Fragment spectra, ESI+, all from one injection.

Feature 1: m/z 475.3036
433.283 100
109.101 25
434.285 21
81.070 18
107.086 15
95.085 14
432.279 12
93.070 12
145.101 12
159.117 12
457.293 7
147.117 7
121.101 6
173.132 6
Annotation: Best ion formula, uncertain: C28H43O6+. A better scan would help confirm this. Elutes at 282 s.

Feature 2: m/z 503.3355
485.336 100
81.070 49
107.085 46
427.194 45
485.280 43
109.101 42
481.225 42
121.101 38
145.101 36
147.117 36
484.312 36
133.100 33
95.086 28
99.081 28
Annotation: Best ion formula, uncertain: C30H47O6+. A better scan would help confirm this. Estimated probability 0.84. Elutes at 283 s.
Fragment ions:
- 147.117 C11H15+
- 145.101 C11H13+
- 121.101 C9H13+
- 109.101 C8H13+
- 107.085 C8H11+
- 99.081 C6H11O+
- 95.086 C7H11+
- 81.070 C6H9+

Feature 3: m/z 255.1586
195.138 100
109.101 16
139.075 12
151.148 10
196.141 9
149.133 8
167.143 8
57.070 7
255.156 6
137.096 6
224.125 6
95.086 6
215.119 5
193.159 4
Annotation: Likely formula C14H22O4 ([M+H]+, ion C14H23O4+). Estimated probability 0.90. Elutes at 283 s.
Fragment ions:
- 255.156 C14H23O4+ precursor
- 195.138 C12H19O2+ (C2H4O2 lost)
- 193.159 C13H21O+ (CH2O3 lost)
- 167.143 C11H19O+ (C3H4O3 lost)
- 151.148 C11H19+
- 149.133 C11H17+
- 139.075 C8H11O2+
- 137.096 C9H13O+
- 109.101 C8H13+
- 95.086 C7H11+
- 57.070 C4H9+

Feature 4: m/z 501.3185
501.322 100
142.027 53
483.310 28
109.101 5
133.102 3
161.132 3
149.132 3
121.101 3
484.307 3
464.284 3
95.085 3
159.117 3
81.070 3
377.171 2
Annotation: Precursor loses H2O to 483.310. Tentative formulas, best first: C28H46NaO6+ (score 0.52, explains 81%); C30H45O6+ (score 0.37, explains 77%). The first would be C28H46O6 as [M+Na]+. Assuming C28H46NaO6+: peaks explained: 483.310 C28H44NaO5+, 161.132 C12H17+, 159.117 C12H15+, 149.132 C11H17+, 133.102 C10H13+, 121.101 C9H13+, 109.101 C8H13+, 95.085 C7H11+, 81.070 C6H9+. Elutes at 283 s.

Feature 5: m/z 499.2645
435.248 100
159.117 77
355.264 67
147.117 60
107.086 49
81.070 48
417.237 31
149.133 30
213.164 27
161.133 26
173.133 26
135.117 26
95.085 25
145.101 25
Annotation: Precursor loses CH2O2 + H2O to 435.248. Small ions: 173.133 C13H17+, 159.117 C12H15+, 149.133 C11H17+, 147.117 C11H15+, 145.101 C11H13+, 135.117 C10H15+, 107.086 C8H11+, 95.085 C7H11+, 81.070 C6H9+. Elutes at 284 s.

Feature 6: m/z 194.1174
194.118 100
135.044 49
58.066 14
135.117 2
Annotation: Tentatively (4-carboxyphenyl)methyl-trimethylazanium, C[N+](C)(C)Cc1ccc(C(=O)O)cc1 (C11H16NO2, [M]+). Estimated probability 0.58. Elutes at 285 s.
Possible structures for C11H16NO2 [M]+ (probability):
- (4-carboxyphenyl)methyl-trimethylazanium, C[N+](C)(C)Cc1ccc(C(=O)O)cc1, p=0.58
- (3-carboxyphenyl)methyl-trimethylazanium, C[N+](C)(C)Cc1cccc(C(=O)O)c1, p=0.06
- none of these, p=0.36
Fragment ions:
- 194.118 C11H16NO2+ precursor
- 135.117 C10H15+ (CHNO2 lost)
- 135.044 C8H7O2+ (C3H9N lost)
- 58.066 C3H8N+

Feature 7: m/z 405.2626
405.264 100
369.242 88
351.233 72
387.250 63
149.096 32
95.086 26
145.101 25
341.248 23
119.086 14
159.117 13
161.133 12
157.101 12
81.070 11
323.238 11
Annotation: Likely formula C24H36O5 ([M+H]+, ion C24H37O5+). Class: Steroids and steroid derivatives. Estimated probability 0.80. Elutes at 286 s.
Possible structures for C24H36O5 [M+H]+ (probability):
- 12alpha-hydroxy-3,7-diketocholanic acid, CC(CCC(=O)O)C1CCC2C3C(=O)CC4CC(=O)CCC4(C)C3CC(O)C12C, p=0.15
- 3alpha,12alpha-Dihydroxy-6-oxo-5beta-chol-7-en-24-oic Acid, CC(CCC(=O)O)C1CCC2C3=CC(=O)C4CC(O)CCC4(C)C3CC(O)C21C, p=0.09
- 6,7-diketolithocholic acid, CC(CCC(=O)O)C1CCC2C3C(=O)C(=O)C4CC(O)CCC4(C)C3CCC12C, p=0.04
- 3alpha-Hydroxy-1,7-dioxo-5beta-cholan-24-oic Acid, CC(CCC(=O)O)C1CCC2C3C(=O)CC4CC(O)CC(=O)C4(C)C3CCC12C, p=0.04
- 2beta,3beta-Dihydroxy-6-oxo-5alpha-chol-7-en-24-oic acid, CC(CCC(=O)O)C1CCC2C3=CC(=O)C4CC(O)C(O)CC4(C)C3CCC21C, p=0.03
- none of these, p=0.65
Fragment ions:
- 405.264 C24H37O5+ precursor
- 369.242 C24H33O3+ (2 H2O lost)
- 351.233 C24H31O2+ (3 H2O lost)
- 341.248 C23H33O2+ (CH2O2 + H2O lost)
- 323.238 C23H31O+ (CH6O4 lost)
- 161.133 C12H17+
- 159.117 C12H15+
- 157.101 C12H13+
- 149.096 C10H13O+
- 145.101 C11H13+
- 119.086 C9H11+
- 95.086 C7H11+
- 81.070 C6H9+

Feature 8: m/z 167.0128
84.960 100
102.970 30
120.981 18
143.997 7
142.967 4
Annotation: Reads as inorganic or metal-containing ion. Estimated probability 0.80. Elutes at 287 s.

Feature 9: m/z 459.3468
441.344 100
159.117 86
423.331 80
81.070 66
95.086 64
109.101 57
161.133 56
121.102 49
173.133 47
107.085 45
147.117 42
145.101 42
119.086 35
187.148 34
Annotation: Best ion formula, uncertain: C29H47O4+. Estimated probability 0.52. Elutes at 287 s.
Fragment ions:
- 187.148 C14H19+
- 173.133 C13H17+
- 161.133 C12H17+
- 159.117 C12H15+
- 147.117 C11H15+
- 145.101 C11H13+
- 121.102 C9H13+
- 119.086 C9H11+
- 109.101 C8H13+
- 107.085 C8H11+
- 95.086 C7H11+
- 81.070 C6H9+

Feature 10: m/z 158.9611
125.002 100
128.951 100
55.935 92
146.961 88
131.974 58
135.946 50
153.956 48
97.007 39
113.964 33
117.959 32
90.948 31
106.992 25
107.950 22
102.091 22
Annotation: Reads as inorganic or metal-containing ion. Estimated probability 0.80. Elutes at 288 s.

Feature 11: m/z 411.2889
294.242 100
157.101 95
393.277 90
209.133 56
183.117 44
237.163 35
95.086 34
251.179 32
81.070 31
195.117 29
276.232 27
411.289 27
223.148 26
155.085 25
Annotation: Ion formula C27H39O3+; adduct and structure open. Class: Steroids and steroid derivatives. Estimated probability 0.96. Elutes at 288 s.
Fragment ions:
- 411.289 C27H39O3+ precursor
- 393.277 C27H37O2+ (H2O lost)
- 251.179 C19H23+
- 237.163 C18H21+
- 223.148 C17H19+
- 209.133 C16H17+
- 195.117 C15H15+
- 183.117 C14H15+
- 157.101 C12H13+
- 155.085 C12H11+
- 95.086 C7H11+
- 81.070 C6H9+

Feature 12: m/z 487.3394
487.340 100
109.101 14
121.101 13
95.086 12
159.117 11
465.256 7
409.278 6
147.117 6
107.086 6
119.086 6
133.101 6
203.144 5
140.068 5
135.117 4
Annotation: Ion formula C30H47O5+; adduct and structure open. A better scan would help confirm this. Estimated probability 0.95. Elutes at 288 s.
Fragment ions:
- 487.340 C30H47O5+ precursor
- 203.144 C14H19O+
- 159.117 C12H15+
- 147.117 C11H15+
- 135.117 C10H15+
- 133.101 C10H13+
- 121.101 C9H13+
- 119.086 C9H11+
- 109.101 C8H13+
- 107.086 C8H11+
- 95.086 C7H11+

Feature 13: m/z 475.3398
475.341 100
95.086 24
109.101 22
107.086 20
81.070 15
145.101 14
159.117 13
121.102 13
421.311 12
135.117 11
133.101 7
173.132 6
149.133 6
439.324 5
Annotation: Best ion formula, uncertain: C29H47O5+. Estimated probability 0.76. Elutes at 289 s.
Fragment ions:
- 475.341 C29H47O5+ precursor
- 421.311 C29H41O2+ (3 H2O lost)
- 173.132 C13H17+
- 159.117 C12H15+
- 149.133 C11H17+
- 145.101 C11H13+
- 135.117 C10H15+
- 133.101 C10H13+
- 121.102 C9H13+
- 109.101 C8H13+
- 107.086 C8H11+
- 95.086 C7H11+
- 81.070 C6H9+

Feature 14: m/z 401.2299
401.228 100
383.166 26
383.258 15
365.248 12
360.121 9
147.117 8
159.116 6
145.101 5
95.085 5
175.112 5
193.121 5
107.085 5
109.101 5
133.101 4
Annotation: Ion formula C22H34NaO5+; adduct and structure open. Another ion of the same compound would help confirm this. Elutes at 290 s.

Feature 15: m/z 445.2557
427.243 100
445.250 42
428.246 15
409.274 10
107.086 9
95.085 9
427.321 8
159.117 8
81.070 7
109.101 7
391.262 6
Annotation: Likely formula C24H38O6 ([M+Na]+, ion C24H38NaO6+). Estimated probability 0.81. Elutes at 290 s.
Fragment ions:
- 427.243 C24H36NaO5+ (H2O lost)
- 159.117 C12H15+
- 109.101 C8H13+
- 107.086 C8H11+
- 95.085 C7H11+
- 81.070 C6H9+

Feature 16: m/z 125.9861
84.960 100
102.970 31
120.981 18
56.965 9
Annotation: Probably not a sample metabolite as such: calcium adduct ion, CaC3H4NO2+. Estimated probability 0.65. Elutes at 291 s.

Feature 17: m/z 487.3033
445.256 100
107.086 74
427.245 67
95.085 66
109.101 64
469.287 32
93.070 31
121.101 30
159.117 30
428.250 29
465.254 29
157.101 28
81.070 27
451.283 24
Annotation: Precursor loses 2 H2O to 451.283, C3H6 to 445.256. Small ions: 159.117 C12H15+, 157.101 C12H13+, 121.101 C9H13+, 109.101 C8H13+, 107.086 C8H11+, 95.085 C7H11+, 93.070 C7H9+, 81.070 C6H9+. Tentative formulas, best first: C27H44NaO6+ (score 0.17, explains 79%). Elutes at 291 s.

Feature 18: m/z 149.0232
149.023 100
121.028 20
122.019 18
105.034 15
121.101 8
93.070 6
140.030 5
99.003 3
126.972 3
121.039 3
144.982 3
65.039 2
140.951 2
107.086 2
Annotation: Ion formula C8H5O3+; adduct and structure open. Elutes at 293 s.

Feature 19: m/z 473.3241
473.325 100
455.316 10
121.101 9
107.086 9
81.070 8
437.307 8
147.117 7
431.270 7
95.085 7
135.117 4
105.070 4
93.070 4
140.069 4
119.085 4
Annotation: Best ion formula, uncertain: C29H45O5+. A better scan would help confirm this. Estimated probability 0.88. Elutes at 294 s.
Fragment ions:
- 473.325 C29H45O5+ precursor
- 455.316 C29H43O4+ (H2O lost)
- 437.307 C29H41O3+ (2 H2O lost)
- 147.117 C11H15+
- 135.117 C10H15+
- 121.101 C9H13+
- 119.085 C9H11+
- 107.086 C8H11+
- 105.070 C8H9+
- 95.085 C7H11+
- 93.070 C7H9+
- 81.070 C6H9+

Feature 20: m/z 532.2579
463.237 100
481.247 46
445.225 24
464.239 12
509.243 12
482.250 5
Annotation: No confident match or formula. Elutes at 295 s.

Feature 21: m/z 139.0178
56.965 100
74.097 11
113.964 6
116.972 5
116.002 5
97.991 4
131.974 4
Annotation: Reads as inorganic or metal-containing ion. Estimated probability 0.80. Elutes at 300 s.

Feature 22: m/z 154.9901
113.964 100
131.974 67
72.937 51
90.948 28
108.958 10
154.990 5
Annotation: Reads as inorganic or metal-containing ion. Estimated probability 0.80. Elutes at 302 s.

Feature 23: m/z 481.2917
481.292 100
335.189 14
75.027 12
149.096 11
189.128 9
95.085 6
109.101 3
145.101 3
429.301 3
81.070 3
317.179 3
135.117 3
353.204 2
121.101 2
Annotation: Ion formula C28H42NaO5+; adduct and structure open. Another ion of the same compound would help confirm this. Estimated probability 0.90. Elutes at 305 s.
Fragment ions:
- 481.292 C28H42NaO5+ precursor
- 429.301 C27H41O4+ (CHNaO lost)
- 189.128 C13H17O+
- 149.096 C10H13O+
- 145.101 C11H13+
- 135.117 C10H15+
- 121.101 C9H13+
- 109.101 C8H13+
- 95.085 C7H11+
- 81.070 C6H9+

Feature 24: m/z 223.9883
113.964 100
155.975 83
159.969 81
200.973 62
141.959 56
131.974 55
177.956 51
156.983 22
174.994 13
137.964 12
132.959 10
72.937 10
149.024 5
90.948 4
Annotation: Reads as inorganic or metal-containing ion. Estimated probability 0.80. Elutes at 305 s.

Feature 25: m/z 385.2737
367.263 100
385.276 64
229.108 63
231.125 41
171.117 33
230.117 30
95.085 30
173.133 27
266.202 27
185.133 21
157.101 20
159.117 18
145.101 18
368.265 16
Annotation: Precursor loses H2O to 367.263. Small ions: 173.133 C13H17+, 171.117 C13H15+, 159.117 C12H15+, 157.101 C12H13+, 145.101 C11H13+, 95.085 C7H11+. Elutes at 306 s.

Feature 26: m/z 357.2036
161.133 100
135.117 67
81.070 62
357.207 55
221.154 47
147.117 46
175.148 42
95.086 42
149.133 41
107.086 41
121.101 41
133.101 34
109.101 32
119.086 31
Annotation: Likely formula C20H30O4 ([M+Na]+, ion C20H30NaO4+). Estimated probability 0.78. Elutes at 306 s.
Fragment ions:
- 357.207 C20H30NaO4+ precursor
- 221.154 C14H21O2+
- 175.148 C13H19+
- 161.133 C12H17+
- 149.133 C11H17+
- 147.117 C11H15+
- 135.117 C10H15+
- 133.101 C10H13+
- 121.101 C9H13+
- 119.086 C9H11+
- 109.101 C8H13+
- 107.086 C8H11+
- 95.086 C7H11+
- 81.070 C6H9+

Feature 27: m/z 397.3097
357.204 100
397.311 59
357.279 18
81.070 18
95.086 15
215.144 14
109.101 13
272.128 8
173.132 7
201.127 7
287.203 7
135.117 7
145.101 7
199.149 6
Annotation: Ion formula C27H41O2+; adduct and structure open. Elutes at 307 s.

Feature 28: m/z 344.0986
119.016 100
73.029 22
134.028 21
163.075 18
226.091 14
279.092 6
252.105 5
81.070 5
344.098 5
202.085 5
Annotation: Tentative formulas, best first: C15H22NO4S2+ (score 0.56, explains 93%). The first would be C15H21NO4S2 as [M+H]+. Assuming C15H22NO4S2+: fragment formulas: 252.105 C13H18NO2S+, 226.091 C11H16NO2S+, 163.075 C10H11O2+, 134.028 C4H8NO2S+, 119.016 C4H7O2S+, 81.070 C6H9+, 73.029 C3H5O2+. Elutes at 307 s.

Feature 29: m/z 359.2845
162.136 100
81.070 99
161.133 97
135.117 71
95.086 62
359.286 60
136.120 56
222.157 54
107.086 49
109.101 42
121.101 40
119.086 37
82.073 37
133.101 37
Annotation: Small ions: 135.117 C10H15+, 133.101 C10H13+, 121.101 C9H13+, 119.086 C9H11+, 109.101 C8H13+, 107.086 C8H11+, 95.086 C7H11+, 81.070 C6H9+. Elutes at 309 s.

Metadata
Organism: Rattus norvegicus
MS platform: maXis
Study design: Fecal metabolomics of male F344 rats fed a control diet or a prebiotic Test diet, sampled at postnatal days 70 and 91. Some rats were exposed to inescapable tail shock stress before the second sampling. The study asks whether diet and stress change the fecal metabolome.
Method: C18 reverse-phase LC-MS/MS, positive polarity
Material: feces
Title: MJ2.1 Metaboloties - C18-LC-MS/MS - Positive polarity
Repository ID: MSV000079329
